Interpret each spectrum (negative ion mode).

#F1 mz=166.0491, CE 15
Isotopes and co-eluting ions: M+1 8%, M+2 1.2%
109.027 0.380 C4H6NaO2-
121.944 0.600
122.929 0.338
123.029 1.000
124.039 0.620 C4H7NNaO2-
129.043 0.780
148.048 0.400
Interpretation: Tentative composition C6H9NNaO3-. This ion alone may not settle the call. Estimated probability 0.90. Observed at 1.6 min.

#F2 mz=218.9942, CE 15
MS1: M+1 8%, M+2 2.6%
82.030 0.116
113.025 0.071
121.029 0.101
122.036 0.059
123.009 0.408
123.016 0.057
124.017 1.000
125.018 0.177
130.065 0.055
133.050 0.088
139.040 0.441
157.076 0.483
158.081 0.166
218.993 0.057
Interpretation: No formula scored well. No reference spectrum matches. Observed at 1.6 min.

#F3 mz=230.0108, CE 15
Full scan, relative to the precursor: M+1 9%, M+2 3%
107.037 0.264
108.040 0.031
145.098 0.022
150.055 1.000 C8H8NO2- from *Oc1ccc(NC(C)=O)cc1
151.058 0.085
230.010 0.042
Interpretation: [M-H]- of C8H9NO5S, probably Paracetamol sulfate, CC(=O)Nc1ccc(OS(=O)(=O)O)cc1. This scan alone may not settle the call. Estimated probability 0.72. Observed at 1.7 min.
Possible structures for C8H9NO5S [M-H]- (probability): Paracetamol sulfate, CC(=O)Nc1ccc(OS(=O)(=O)O)cc1 (72%); other (28%)

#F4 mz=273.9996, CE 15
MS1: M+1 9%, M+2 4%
92.027 0.032
93.034 0.205 C6H5O-
118.029 0.025
121.029 0.020
150.055 1.000 C8H8NO2-
151.058 0.089
194.044 0.426
195.047 0.034
230.012 0.035
273.999 0.090
Interpretation: Likely 4-Hydroxyhippuric acid sulfate, O=C(O)CNC(=O)c1cccc(OS(=O)(=O)O)c1 or a close isomer (C9H9NO7S, [M-H]-). Likely class: Carboxylic acids and derivatives. Estimated probability 0.79. Observed at 1.7 min.
Possible structures for C9H9NO7S [M-H]- (probability): 4-Hydroxyhippuric acid sulfate, O=C(O)CNC(=O)c1cccc(OS(=O)(=O)O)c1 (45%); other (55%)

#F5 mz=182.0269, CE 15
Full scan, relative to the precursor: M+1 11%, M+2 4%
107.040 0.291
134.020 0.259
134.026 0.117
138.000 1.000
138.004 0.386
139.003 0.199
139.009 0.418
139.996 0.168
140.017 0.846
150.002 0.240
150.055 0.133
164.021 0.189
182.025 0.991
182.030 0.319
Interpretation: Losses from the precursor: CH4O to 150.002, C2H2O to 140.017. No formula scored well. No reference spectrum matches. Observed at 1.9 min.

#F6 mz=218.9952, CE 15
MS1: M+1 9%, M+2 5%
93.035 0.283 C6H5O-
94.038 0.364
95.012 0.322
112.948 0.140
113.025 0.460 C5H5O3-
123.007 1.000
124.012 0.269
124.017 0.750
124.025 0.188
125.017 0.112
137.023 0.157
138.056 0.318
141.018 0.587 C6H5O4-
218.996 0.133 C7H7O6S- (precursor)
Interpretation: Tentative composition C7H7O6S-. This scan alone may not settle the call. Estimated probability 0.79. Observed at 1.9 min.
Possible structures for C7H8O6S [M-H]- (probability): Methylpyrogallol sulfate 2, COc1cccc(OS(=O)(=O)O)c1O (9%); 2-methylpyrogallol sulfate, COc1c(O)cccc1OS(=O)(=O)O (8%); Methylpyrogallol sulfate 1, COc1cccc(O)c1OS(=O)(=O)O (3%); other (80%)

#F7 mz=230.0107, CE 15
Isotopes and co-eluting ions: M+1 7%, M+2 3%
107.038 0.184
108.045 0.031
150.055 1.000 C8H8NO2- from *Oc1ccc(NC(C)=O)cc1
151.059 0.105
230.011 0.032 C8H8NO5S- (precursor)
Interpretation: [M-H]- of C8H9NO5S, probably Paracetamol sulfate, CC(=O)Nc1ccc(OS(=O)(=O)O)cc1. This scan alone may not settle the call. Estimated probability 0.78. Observed at 1.9 min.
Possible structures for C8H9NO5S [M-H]- (probability): Paracetamol sulfate, CC(=O)Nc1ccc(OS(=O)(=O)O)cc1 (78%); other (22%)

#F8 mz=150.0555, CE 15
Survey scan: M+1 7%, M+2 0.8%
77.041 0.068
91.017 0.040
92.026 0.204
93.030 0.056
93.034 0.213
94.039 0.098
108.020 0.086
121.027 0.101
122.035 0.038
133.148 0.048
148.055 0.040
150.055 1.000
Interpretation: Ion formula C8H8NO2-; adduct and structure open. Observed at 2.1 min.

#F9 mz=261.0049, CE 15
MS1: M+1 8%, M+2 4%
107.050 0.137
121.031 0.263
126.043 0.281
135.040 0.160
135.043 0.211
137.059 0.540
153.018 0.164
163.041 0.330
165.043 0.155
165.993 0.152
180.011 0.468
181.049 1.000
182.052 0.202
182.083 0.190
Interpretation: Ion formula C9H9O7S-; adduct and structure open. This scan alone may not settle the call. Observed at 2.1 min.

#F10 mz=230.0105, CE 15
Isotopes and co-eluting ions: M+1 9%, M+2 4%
107.037 0.129
108.045 1.000 C6H6NO-
108.092 0.030
109.048 0.178
123.006 0.031
133.065 0.036
138.030 0.052
150.056 0.708 C8H8NO2- from *Oc1ccccc1NC(C)=O
151.059 0.065
152.045 0.045
161.059 0.033
163.044 0.030
218.175 0.033
230.010 0.058
Interpretation: [M-H]- of C8H9NO5S, probably 2-Hydroxyacetanilide sulfate, CC(=O)Nc1ccccc1OS(=O)(=O)O. Likely class: Organic sulfuric acids and derivatives. Estimated probability 0.75. Observed at 2.2 min.
Possible structures for C8H9NO5S [M-H]- (probability): 2-Hydroxyacetanilide sulfate, CC(=O)Nc1ccccc1OS(=O)(=O)O (75%); other (25%)

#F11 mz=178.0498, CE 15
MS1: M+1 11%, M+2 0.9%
77.041 0.162
78.875 0.341
113.063 0.165
132.044 1.000 C8H6NO-
134.061 0.835 C8H8NO-
136.046 0.187
136.053 0.428
137.072 0.406
146.903 0.209
148.990 0.198
152.031 0.231
164.025 0.165
Interpretation: Ion formula C9H8NO3-; adduct and structure open. This scan alone may not settle the call. Estimated probability 0.91. Observed at 2.6 min.

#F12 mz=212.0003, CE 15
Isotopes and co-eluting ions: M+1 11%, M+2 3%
78.035 0.041 C5H4N-
104.050 0.038
131.037 0.239
132.045 1.000 C8H6NO-
134.006 0.194 C7H4NS-
135.006 0.048
137.064 0.022
147.009 0.021
211.999 0.109
Interpretation: Tentatively Indoxyl sulfate, O=S(=O)(O)Oc1c[nH]c2ccccc12 (C8H7NO4S, [M-H]-). Estimated probability 0.54. Observed at 2.6 min.
Possible structures for C8H7NO4S [M-H]- (probability): Indoxyl sulfate, O=S(=O)(O)Oc1c[nH]c2ccccc12 (54%); other (46%)

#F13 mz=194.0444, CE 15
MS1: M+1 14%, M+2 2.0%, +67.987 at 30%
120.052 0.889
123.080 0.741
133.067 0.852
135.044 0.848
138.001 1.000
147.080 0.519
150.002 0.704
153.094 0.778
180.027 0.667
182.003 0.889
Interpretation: Tentative composition C9H8NO4-. This scan alone may not settle the call. Much of the strong signal is not assigned to this ion. Observed at 2.6 min.

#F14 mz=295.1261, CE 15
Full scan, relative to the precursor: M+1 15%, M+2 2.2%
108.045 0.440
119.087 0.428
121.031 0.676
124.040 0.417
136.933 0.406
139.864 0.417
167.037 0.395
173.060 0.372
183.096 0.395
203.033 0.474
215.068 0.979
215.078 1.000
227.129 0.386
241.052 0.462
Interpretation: No formula scored well. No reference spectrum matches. Observed at 2.8 min.

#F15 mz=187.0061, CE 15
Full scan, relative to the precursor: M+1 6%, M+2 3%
77.041 0.021
79.958 0.026
106.044 0.029
107.050 1.000 C7H7O-
108.053 0.103
187.005 0.100 C7H7O4S- (precursor)
Interpretation: Ion formula C7H7O4S-; adduct and structure open. This scan alone may not settle the call. Estimated probability 0.96. Observed at 3.0 min.

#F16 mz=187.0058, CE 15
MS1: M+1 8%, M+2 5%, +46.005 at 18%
82.116 0.154
107.050 1.000 C7H7O-
108.054 0.126
109.030 0.242 C6H5O2-
110.846 0.069
123.086 0.066
127.005 0.047 C5H3O4-
144.044 0.528
145.050 0.057
176.009 0.047
Interpretation: C7H7O4S-; most likely C7H8O4S as [M-H]-. No structure assigned. This scan alone may not settle the call. Estimated probability 0.90. Observed at 3.2 min.
Possible structures for C7H8O4S [M-H]- (probability): (3-methylphenyl) hydrogen sulfate, Cc1cccc(OS(=O)(=O)O)c1 (8%); p-Cresol sulfate, Cc1ccc(OS(=O)(=O)O)cc1 (6%); other (86%)

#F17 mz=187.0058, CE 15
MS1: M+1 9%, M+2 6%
77.040 0.079 C6H5-
100.935 0.054
107.049 1.000 C7H7O- from *Oc1ccc(C)cc1
108.053 0.260
109.030 0.082 C6H5O2-
117.031 0.179
146.037 0.118
158.894 0.118
160.016 0.082
176.045 0.054
Interpretation: [M-H]- of C7H8O4S, probably p-Cresol sulfate, Cc1ccc(OS(=O)(=O)O)cc1. Likely class: Organic sulfuric acids and derivatives. This scan alone may not settle the call. Estimated probability 0.78. Observed at 3.3 min.
Possible structures for C7H8O4S [M-H]- (probability): p-Cresol sulfate, Cc1ccc(OS(=O)(=O)O)cc1 (78%); other (22%)

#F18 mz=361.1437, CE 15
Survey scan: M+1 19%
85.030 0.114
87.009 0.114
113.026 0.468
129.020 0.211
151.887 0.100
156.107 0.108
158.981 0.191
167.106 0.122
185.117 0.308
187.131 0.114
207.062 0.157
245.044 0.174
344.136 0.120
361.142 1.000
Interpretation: No formula scored well. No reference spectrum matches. Observed at 3.5 min.

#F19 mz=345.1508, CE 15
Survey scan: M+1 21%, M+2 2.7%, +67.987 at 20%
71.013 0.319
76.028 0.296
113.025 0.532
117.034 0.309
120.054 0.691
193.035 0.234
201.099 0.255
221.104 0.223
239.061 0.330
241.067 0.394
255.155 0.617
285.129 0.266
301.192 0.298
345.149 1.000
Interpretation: Losses from the precursor: C2H4O2 to 285.129. No formula scored well. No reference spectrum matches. Observed at 3.9 min.

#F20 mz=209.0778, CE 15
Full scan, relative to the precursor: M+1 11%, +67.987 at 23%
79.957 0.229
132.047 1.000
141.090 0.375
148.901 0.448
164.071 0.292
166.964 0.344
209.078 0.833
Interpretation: Tentative composition C9H14NaO4-. This ion alone may not settle the call. Much of the strong signal is not assigned to this ion. Observed at 4.2 min.

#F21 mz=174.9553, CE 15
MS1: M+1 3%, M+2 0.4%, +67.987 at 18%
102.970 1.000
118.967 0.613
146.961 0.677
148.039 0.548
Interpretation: Likely inorganic or metal-containing ion. This scan alone may not settle the call. Estimated probability 0.78. Observed at 4.4 min.

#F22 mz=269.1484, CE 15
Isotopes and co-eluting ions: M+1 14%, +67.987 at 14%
86.073 0.130
109.041 0.435 C5H5N2O-
123.082 0.118 C8H11O-
127.051 0.729 C5H7N2O2-
128.035 0.327 C5H6NO3-
128.057 0.137
140.109 0.637 C8H14NO-
145.063 1.000 C5H9N2O3-
146.071 0.113
207.148 0.471
224.882 0.125
230.167 0.125
266.061 0.123
269.148 0.255 C13H21N2O4- (precursor)
Interpretation: Ion formula C13H21N2O4-; adduct and structure open. Likely class: Carboxylic acids and derivatives. This scan alone may not settle the call. Estimated probability 0.93. Observed at 4.4 min.

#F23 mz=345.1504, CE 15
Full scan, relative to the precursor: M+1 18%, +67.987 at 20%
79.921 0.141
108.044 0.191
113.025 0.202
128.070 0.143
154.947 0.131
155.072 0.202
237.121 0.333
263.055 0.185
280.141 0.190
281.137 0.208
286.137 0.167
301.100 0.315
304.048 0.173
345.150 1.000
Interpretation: Losses from the precursor: CH2O2 + H2O to 281.137. No formula scored well. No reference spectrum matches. Observed at 4.7 min.

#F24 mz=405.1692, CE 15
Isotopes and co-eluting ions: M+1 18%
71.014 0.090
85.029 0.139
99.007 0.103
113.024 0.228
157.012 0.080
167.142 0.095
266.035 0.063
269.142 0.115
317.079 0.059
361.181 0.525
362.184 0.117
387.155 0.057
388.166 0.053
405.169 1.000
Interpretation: Losses from the precursor: CO2 to 361.181. No formula scored well. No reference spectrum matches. Observed at 4.8 min.

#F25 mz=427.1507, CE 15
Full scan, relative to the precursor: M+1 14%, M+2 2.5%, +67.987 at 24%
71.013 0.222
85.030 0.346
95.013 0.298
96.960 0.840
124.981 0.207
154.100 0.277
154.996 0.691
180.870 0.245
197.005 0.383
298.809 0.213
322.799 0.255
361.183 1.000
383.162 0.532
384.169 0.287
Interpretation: Losses from the precursor: CO2 to 383.162. No formula scored well. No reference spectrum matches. Observed at 4.8 min.

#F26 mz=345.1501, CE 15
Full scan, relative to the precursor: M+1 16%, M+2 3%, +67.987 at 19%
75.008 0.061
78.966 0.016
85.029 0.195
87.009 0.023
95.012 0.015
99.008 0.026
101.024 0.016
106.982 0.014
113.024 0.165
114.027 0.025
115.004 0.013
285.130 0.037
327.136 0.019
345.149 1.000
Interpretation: Losses from the precursor: C2H4O2 to 285.130. No formula scored well. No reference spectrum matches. Observed at 4.8 min.

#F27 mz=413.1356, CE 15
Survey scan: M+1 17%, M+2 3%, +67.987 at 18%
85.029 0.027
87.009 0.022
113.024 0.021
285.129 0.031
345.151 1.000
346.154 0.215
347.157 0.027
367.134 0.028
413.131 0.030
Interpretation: Tentative formulas, best first: C18H25N2O7S- (score 0.13, explains 83%). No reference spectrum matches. Observed at 4.8 min.

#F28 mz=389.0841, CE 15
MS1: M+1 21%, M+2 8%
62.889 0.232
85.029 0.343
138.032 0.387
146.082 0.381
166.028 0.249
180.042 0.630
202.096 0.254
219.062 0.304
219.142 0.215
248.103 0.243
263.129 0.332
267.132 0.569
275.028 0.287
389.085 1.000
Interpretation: No formula scored well. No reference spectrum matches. Observed at 5.0 min.

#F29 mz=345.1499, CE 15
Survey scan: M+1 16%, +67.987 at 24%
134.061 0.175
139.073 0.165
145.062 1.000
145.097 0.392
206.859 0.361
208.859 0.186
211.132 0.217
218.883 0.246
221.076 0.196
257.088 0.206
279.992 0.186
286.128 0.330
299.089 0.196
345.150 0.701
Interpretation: No formula scored well. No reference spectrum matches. Observed at 5.0 min.

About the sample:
MS platform: Waters SYNAPT G2-S
